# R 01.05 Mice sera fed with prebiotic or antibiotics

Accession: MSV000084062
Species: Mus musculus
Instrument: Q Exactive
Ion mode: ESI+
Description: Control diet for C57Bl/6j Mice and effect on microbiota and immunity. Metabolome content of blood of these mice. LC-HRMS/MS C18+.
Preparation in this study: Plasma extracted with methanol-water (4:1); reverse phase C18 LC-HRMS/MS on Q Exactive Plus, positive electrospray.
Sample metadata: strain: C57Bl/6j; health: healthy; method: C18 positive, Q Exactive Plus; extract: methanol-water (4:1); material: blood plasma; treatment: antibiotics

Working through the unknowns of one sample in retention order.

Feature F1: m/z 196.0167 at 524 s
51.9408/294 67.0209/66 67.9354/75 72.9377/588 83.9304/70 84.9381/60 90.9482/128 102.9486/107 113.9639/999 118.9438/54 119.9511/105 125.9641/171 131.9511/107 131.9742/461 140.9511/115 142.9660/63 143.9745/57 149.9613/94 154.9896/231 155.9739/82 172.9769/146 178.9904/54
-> Reads as inorganic or metal-containing ion.

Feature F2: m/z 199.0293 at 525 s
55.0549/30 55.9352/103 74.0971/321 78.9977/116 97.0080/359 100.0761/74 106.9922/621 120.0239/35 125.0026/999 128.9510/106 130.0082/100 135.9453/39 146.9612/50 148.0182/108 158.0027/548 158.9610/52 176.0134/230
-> No confident match or formula.

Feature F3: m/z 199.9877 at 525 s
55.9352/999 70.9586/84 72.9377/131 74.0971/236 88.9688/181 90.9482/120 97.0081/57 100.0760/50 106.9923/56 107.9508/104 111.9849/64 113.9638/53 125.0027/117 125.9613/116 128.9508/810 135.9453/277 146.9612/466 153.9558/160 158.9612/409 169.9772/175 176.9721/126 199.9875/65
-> Reads as inorganic or metal-containing ion.

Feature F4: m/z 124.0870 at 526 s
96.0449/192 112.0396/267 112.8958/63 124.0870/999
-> Ion formula probably C6H10N3+. This scan alone may not settle the call.

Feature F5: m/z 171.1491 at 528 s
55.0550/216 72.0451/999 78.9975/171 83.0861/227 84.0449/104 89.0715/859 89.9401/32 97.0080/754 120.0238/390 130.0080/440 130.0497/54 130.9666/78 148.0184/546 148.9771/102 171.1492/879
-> Ion C9H19N2O+, likely [M+H]+ of C9H18N2O; structure open.
Peak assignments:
  55.0550 C4H7+
  72.0451 C3H6NO+ (C6H13N lost)
  83.0861 C6H11+ (C3H8N2O lost)
  84.0449 C4H6NO+ (C5H13N lost)
  89.0715 C3H9N2O+ (C6H10 lost)
  171.1492 precursor
Ranked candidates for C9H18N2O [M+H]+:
  3-Cyclohexyl-1,1-dimethylurea, CN(C)C(=O)NC1CCCCC1: 0.43
  other: 0.57

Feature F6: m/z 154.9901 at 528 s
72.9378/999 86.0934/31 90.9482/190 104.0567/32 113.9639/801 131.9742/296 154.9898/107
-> Reads as inorganic or metal-containing ion.

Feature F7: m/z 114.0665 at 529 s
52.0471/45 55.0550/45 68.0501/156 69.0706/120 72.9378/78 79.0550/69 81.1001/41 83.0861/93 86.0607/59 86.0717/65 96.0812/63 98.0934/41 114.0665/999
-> Composition C4H8N3O+; not identified further.

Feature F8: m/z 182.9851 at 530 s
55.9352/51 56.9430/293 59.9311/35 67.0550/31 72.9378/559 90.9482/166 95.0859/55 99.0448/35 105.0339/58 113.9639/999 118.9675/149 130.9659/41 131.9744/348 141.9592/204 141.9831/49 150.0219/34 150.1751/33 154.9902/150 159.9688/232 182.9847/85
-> Reads as inorganic or metal-containing ion.
